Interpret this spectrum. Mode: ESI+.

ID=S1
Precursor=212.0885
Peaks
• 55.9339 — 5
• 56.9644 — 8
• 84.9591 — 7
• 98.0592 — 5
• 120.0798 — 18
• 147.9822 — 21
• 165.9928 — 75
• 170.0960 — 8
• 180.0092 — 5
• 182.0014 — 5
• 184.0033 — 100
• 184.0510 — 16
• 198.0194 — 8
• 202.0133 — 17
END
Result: The ion is C8H15NNaO4+. Another ion of the same compound would help confirm this. Some main peaks are unassigned, so the spectrum may be mixed. Eluted at 513 s.

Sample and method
Sample origin: Homo sapiens
Acquired on: Orbitrap Fusion Lumos
Extract: cold ethanol protein precipitation
Material: plasma (NIST RM 8231 suite)
Method: C18 HSS T3, positive mode
Group: suite 1 material C
Study: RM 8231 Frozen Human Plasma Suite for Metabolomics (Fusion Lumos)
